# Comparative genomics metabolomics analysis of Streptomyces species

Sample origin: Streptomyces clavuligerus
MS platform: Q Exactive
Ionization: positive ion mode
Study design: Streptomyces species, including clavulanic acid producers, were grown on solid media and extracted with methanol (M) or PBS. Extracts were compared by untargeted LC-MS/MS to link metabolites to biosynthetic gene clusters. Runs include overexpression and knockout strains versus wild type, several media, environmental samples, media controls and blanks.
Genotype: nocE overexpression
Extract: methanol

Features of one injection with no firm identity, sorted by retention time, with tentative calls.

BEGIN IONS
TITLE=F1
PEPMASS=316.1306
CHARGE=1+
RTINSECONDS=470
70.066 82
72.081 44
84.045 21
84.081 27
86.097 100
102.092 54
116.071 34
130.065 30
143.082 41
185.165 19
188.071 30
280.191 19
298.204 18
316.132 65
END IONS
Fragments with one fitting formula: 143.082 C6H11N2O2+, 130.065 C9H8N+, 116.071 C5H10NO2+, 102.092 C5H12NO+, 86.097 C5H12N+, 84.081 C5H10N+, 84.045 C4H6NO+.

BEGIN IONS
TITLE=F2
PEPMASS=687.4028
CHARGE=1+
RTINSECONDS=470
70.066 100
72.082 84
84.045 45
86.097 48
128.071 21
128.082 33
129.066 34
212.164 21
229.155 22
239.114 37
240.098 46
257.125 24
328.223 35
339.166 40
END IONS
Fragments with one fitting formula: 129.066 C5H9N2O2+, 128.082 C5H10N3O+, 128.071 C6H10NO2+, 86.097 C5H12N+, 84.045 C4H6NO+.

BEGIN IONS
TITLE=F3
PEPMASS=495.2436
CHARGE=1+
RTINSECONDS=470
70.066 53 C4H8N+
72.081 100 C4H10N+
74.061 17 C3H8NO+
84.045 11 C4H6NO+
84.081 11 C5H10N+
86.097 43 C5H12N+
102.055 10 C4H8NO2+
110.072 14 C5H8N3+
120.081 40 C8H10N+
136.076 71 C8H10NO+
166.086 11 C9H12NO2+
201.124 11 C9H17N2O3+
267.134 13 C13H19N2O4+
281.150 11 C14H21N2O4+
END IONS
Best ion formula, uncertain: C21H36N4NaO8+. This ion alone may not settle the call. Confidence 0.50.

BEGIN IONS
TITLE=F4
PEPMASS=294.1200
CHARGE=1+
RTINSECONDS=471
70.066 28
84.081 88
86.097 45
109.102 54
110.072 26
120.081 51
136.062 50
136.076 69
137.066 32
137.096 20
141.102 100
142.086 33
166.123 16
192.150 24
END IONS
Fragments with one fitting formula: 142.086 C7H12NO2+, 141.102 C7H13N2O+, 137.096 C9H13O+, 136.076 C8H10NO+, 136.062 C5H6N5+, 120.081 C8H10N+, 110.072 C5H8N3+, 109.102 C8H13+, 86.097 C5H12N+, 84.081 C5H10N+. Formula candidates: C12H16N5O4+ (83% of fragment height).

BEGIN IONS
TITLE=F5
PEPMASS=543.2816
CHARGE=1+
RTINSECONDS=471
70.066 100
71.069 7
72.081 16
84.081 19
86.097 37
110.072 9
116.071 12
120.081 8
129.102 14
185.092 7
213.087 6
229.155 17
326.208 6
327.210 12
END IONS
Fragments with one fitting formula: 129.102 C6H13N2O+, 120.081 C8H10N+, 116.071 C5H10NO2+, 110.072 C5H8N3+, 86.097 C5H12N+, 84.081 C5H10N+.

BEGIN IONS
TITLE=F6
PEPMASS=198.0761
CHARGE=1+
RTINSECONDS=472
70.066 31 C4H8N+ pyrrolinium (proline/pyrrolidine immonium)
81.071 2 C6H9+
84.081 3 C5H10N+
101.024 2 C4H5O3+ from *C(=O)CCC(=O)O
114.055 12 C5H8NO2+ from *N1CCCC1C(=O)O
116.071 8 C5H10NO2+ from *N1CCCC1C(=O)O
124.076 21 C7H10NO+
135.100 5
152.071 7 C8H10NO2+
152.107 3
170.081 25 C8H12NO3+
180.102 3
180.157 2
198.076 100 C9H12NO4+ (precursor)
END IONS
[M+H-H2O]+ of C9H13NO5, probably Succinyl-L-proline, O=C(O)CCC(=O)N1CCCC1C(=O)O. Likely class: Carboxylic acids and derivatives. Confidence 0.84.
Ranked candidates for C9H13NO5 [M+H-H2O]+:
Succinyl-L-proline, O=C(O)CCC(=O)N1CCCC1C(=O)O, p=84%
none of these, p=16%

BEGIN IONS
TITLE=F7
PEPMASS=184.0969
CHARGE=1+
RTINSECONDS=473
70.066 30 C4H8N+
72.045 20 C3H6NO+
84.045 25 C4H6NO+
84.081 21 C5H10N+
85.029 32 C4H5O2+
100.040 22 C4H6NO2+
114.055 60 C5H8NO2+
126.055 71 C6H8NO2+
128.034 33 C5H6NO3+
138.055 33 C7H8NO2+
140.071 100 C7H10NO2+
168.066 57 C8H10NO3+
168.102 21
168.138 38
END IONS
Best ion formula, uncertain: C9H14NO3+. Confidence 0.77.

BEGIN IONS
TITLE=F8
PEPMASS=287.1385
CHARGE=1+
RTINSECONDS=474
70.066 81 C4H8N+
72.081 39 C4H10N+
84.081 85 C5H10N+
86.097 52 C5H12N+
116.071 72 C5H10NO2+
130.065 30 C9H8N+
142.086 41 C7H12NO2+
144.081 70 C10H10N+
144.102 61 C7H14NO2+
170.060 48 C11H8NO+
174.087 48
227.139 31
269.128 100 C16H17N2O2+
287.139 70 C16H19N2O3+ (precursor)
END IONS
Ion C16H19N2O3+, likely [M+H]+ of C16H18N2O3; structure open. Confidence 0.85.

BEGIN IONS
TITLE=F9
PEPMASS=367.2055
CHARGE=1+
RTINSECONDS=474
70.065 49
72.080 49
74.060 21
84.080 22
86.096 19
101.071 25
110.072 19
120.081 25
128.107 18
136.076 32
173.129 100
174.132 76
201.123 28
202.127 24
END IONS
Fragments with one fitting formula: 173.129 C8H17N2O2+, 136.076 C8H10NO+, 128.107 C7H14NO+, 120.081 C8H10N+, 110.072 C5H8N3+, 101.071 C4H9N2O+, 74.060 C3H8NO+, 72.080 C4H10N+, 70.065 C4H8N+.

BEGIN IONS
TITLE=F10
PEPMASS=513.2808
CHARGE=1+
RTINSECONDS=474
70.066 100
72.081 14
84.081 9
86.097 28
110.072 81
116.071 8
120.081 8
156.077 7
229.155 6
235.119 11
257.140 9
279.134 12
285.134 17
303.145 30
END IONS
Fragments with one fitting formula: 156.077 C6H10N3O2+, 120.081 C8H10N+, 116.071 C5H10NO2+, 110.072 C5H8N3+, 86.097 C5H12N+, 84.081 C5H10N+.

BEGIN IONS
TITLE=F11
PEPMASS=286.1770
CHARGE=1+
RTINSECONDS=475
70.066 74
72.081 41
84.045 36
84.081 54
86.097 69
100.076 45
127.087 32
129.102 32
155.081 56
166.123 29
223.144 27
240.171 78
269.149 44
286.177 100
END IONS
Neutral losses: CH2O2 to 240.171. Fragments with one fitting formula: 166.123 C10H16NO+, 155.081 C7H11N2O2+, 129.102 C6H13N2O+, 127.087 C6H11N2O+, 100.076 C5H10NO+, 86.097 C5H12N+, 84.081 C5H10N+, 84.045 C4H6NO+.

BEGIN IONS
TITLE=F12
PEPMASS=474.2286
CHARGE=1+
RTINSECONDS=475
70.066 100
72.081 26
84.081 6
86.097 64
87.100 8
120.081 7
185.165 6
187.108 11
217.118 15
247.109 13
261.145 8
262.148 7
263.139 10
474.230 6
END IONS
Fragments with one fitting formula: 120.081 C8H10N+, 86.097 C5H12N+, 84.081 C5H10N+.

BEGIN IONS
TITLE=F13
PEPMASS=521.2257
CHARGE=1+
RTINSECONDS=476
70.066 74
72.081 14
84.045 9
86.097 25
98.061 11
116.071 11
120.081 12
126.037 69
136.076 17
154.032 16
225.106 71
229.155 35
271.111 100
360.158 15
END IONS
Fragments with one fitting formula: 136.076 C8H10NO+, 120.081 C8H10N+, 116.071 C5H10NO2+, 98.061 C5H8NO+, 86.097 C5H12N+.

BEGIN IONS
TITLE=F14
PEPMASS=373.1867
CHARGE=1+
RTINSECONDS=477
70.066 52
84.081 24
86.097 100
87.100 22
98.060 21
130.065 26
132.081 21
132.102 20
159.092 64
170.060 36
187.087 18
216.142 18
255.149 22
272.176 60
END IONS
Fragments with one fitting formula: 159.092 C10H11N2+, 132.102 C6H14NO2+, 132.081 C9H10N+, 130.065 C9H8N+, 98.060 C5H8NO+, 86.097 C5H12N+, 84.081 C5H10N+. Formula candidates: C19H25N4O4+ (81% of fragment height).

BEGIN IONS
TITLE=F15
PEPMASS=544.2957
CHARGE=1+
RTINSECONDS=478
70.066 100 C4H8N+
72.081 29 C4H10N+
84.081 10 C5H10N+
86.097 51 C5H12N+
116.071 9 C5H10NO2+
169.134 11 C9H17N2O+
197.129 9 C10H17N2O2+
201.123 7 C9H17N2O3+
203.103 9 C8H15N2O4+
213.087 9 C9H13N2O4+
215.139 18 C10H19N2O3+
217.118 9 C9H17N2O4+
229.155 9 C11H21N2O3+
316.187 6 C14H26N3O5+
END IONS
Best ion formula, uncertain: C24H42N5O9+. Confidence 0.74.

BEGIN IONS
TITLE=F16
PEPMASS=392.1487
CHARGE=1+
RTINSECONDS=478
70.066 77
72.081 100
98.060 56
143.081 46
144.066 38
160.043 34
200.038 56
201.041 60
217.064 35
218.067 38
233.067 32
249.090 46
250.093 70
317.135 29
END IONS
Fragments with one fitting formula: 144.066 C6H10NO3+, 143.081 C6H11N2O2+, 98.060 C5H8NO+.

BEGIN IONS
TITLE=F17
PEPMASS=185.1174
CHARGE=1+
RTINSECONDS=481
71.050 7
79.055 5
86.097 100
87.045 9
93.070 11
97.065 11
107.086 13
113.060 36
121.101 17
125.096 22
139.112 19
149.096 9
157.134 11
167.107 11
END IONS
Neutral losses: H2O to 167.107, CH2O2 to 139.112, C2H4O2 to 125.096, CH2O2 + H2O to 121.101. Fragments with one fitting formula: 139.112 C9H15O+, 125.096 C8H13O+, 121.101 C9H13+, 113.060 C6H9O2+, 107.086 C8H11+, 97.065 C6H9O+, 93.070 C7H9+, 87.045 C4H7O2+, 79.055 C6H7+.

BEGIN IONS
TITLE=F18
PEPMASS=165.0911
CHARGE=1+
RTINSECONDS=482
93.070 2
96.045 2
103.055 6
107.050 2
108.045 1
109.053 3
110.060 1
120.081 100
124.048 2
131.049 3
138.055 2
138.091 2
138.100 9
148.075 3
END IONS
Fragments with one fitting formula: 120.081 C8H10N+, 103.055 C8H7+.

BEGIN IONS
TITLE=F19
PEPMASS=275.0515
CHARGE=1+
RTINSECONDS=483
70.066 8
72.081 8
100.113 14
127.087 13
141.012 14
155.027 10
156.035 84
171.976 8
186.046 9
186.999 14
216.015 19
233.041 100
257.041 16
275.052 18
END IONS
Neutral losses: H2O to 257.041, C2H2O to 233.041. Formula candidates: C10H15N2O3S2+ (82% of fragment height). Top candidate: [M+H]+ of C10H14N2O3S2. Under C10H15N2O3S2+: assigned ions: 257.041 C10H13N2O2S2+, 233.041 C8H13N2O2S2+, 216.015 C8H10NO2S2+, 186.999 C6H7N2OS2+, 155.027 C6H7N2OS+, 141.012 C5H5N2OS+, 127.087 C6H11N2O+, 72.081 C4H10N+, 70.066 C4H8N+.

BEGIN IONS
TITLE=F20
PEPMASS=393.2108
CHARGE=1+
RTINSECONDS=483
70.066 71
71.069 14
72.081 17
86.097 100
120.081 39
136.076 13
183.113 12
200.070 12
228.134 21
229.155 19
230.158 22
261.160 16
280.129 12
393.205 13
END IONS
Fragments with one fitting formula: 136.076 C8H10NO+, 120.081 C8H10N+, 86.097 C5H12N+.

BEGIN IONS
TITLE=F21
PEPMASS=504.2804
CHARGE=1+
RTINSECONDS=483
70.066 69 C4H8N+
72.081 41 C4H10N+
84.045 12 C4H6NO+
84.081 28 C5H10N+
86.097 100 C5H12N+
87.100 10
116.071 13 C5H10NO2+
120.081 25 C8H10N+
129.102 10 C6H13N2O+
130.065 11 C9H8N+
159.092 25 C10H11N2+
229.155 14 C11H21N2O3+
258.160 12 C15H20N3O+
504.276 13
END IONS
Best ion formula, uncertain: C25H38N5O6+. Confidence 0.69.

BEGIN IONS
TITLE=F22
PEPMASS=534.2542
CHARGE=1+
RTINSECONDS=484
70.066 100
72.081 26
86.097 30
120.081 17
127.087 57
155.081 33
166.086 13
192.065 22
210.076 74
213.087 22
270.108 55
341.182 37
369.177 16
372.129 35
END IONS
Fragments with one fitting formula: 155.081 C7H11N2O2+, 127.087 C6H11N2O+, 120.081 C8H10N+, 86.097 C5H12N+.

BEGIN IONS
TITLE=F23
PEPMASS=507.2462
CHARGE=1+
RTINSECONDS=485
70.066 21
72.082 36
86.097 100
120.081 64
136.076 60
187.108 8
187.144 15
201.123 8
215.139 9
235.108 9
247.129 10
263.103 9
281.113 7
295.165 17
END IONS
Fragments with one fitting formula: 136.076 C8H10NO+, 120.081 C8H10N+, 86.097 C5H12N+. Formula candidates: C27H36N2NaO6+ (87% of fragment height).

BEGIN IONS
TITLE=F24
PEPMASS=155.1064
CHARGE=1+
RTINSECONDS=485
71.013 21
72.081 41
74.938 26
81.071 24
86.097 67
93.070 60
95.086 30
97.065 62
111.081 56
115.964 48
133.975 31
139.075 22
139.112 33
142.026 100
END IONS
Neutral losses: C2H4O2 to 95.086. Fragments with one fitting formula: 139.112 C9H15O+, 111.081 C7H11O+, 97.065 C6H9O+, 95.086 C7H11+, 93.070 C7H9+, 86.097 C5H12N+, 81.071 C6H9+.

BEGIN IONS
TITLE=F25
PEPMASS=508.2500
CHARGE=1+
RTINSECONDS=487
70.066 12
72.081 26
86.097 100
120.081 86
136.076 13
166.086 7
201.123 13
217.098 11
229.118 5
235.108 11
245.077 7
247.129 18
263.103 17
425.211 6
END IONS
Fragments with one fitting formula: 136.076 C8H10NO+, 120.081 C8H10N+, 86.097 C5H12N+. Formula candidates: C21H38N3O11+ (79% of fragment height).

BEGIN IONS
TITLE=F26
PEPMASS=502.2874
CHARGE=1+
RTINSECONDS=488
70.066 50 C4H8N+
72.082 58 C4H10N+
84.045 12 C4H6NO+
84.081 16 C5H10N+
86.097 100 C5H12N+
116.071 15 C5H10NO2+
129.102 19 C6H13N2O+
141.066 15 C6H9N2O2+
159.092 12 C10H11N2+
169.061 20 C7H9N2O3+
186.087 51 C7H12N3O3+
188.071 16 C11H10NO2+
243.134 12 C11H19N2O4+
318.181 11
END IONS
Ion C22H40N5O8+, likely [2M+NH4]+ of C11H18N2O4; structure open. This ion alone may not settle the call. Confidence 0.71.

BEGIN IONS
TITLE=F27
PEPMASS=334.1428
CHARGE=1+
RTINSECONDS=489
70.066 51 C4H8N+
72.081 27 C4H10N+
84.960 22
98.060 65 C5H8NO+
99.064 29
101.060 20 C5H9O2+
116.071 21 C5H10NO2+
144.066 27 C6H10NO3+
174.058 100 C7H12NO2S+
175.062 98
191.085 58 C7H15N2O2S+
192.088 69
228.054 66
272.114 23
END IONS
Ion C13H24N3O5S+, likely [M+H]+ of C13H23N3O5S; structure open. This scan alone may not settle the call. Confidence 0.90.
Ranked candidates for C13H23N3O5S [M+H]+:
CC1(C)SC(CNC(=O)CCCC(N)C(=O)O)NC1C(=O)O (in silico), p=16%
none of these, p=84%

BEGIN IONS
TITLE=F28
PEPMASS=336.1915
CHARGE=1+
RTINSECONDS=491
70.066 3
75.056 18 C2H7N2O+
86.097 60 C5H12N+
120.081 85 C8H10N+
132.102 4
136.062 3
143.118 100 C7H15N2O+
161.108 2
166.086 27 C9H12NO2+
171.113 18 C8H15N2O2+
177.102 17 C10H13N2O+
189.124 2
205.097 6 C11H13N2O2+
207.113 3
END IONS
[M+H]+ of C17H25N3O4; a weak lead is Gly-Leu-Phe, CC(C)CC(NC(=O)CN)C(=O)NC(Cc1ccccc1)C(=O)O or something close to it. Confidence 0.52.
Ranked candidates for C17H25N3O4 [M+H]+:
Gly-Leu-Phe, CC(C)CC(NC(=O)CN)C(=O)NC(Cc1ccccc1)C(=O)O, p=29%
Gly-Phe-Leu, CC(C)CC(NC(=O)C(Cc1ccccc1)NC(=O)CN)C(=O)O, p=5%
Gly-Phe-Ile, CCC(C)C(NC(=O)C(Cc1ccccc1)NC(=O)CN)C(=O)O, p=5%
Gly-Ile-Phe, CCC(C)C(NC(=O)CN)C(=O)NC(Cc1ccccc1)C(=O)O, p=5%
none of these, p=56%

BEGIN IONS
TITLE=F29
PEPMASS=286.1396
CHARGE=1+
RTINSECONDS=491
70.066 66 C4H8N+
72.081 63 C4H10N+
74.061 100 C3H8NO+
81.070 31 C6H9+
86.097 62 C5H12N+
120.081 58 C8H10N+
162.136 52
179.162 31
207.157 63
213.113 47 C11H17O4+
225.168 100
245.128 35
253.162 66
271.173 54
END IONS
Ion C12H20N3O5+, likely [M+H]+ of C12H19N3O5; structure open. This scan alone may not settle the call. Confidence 0.72.
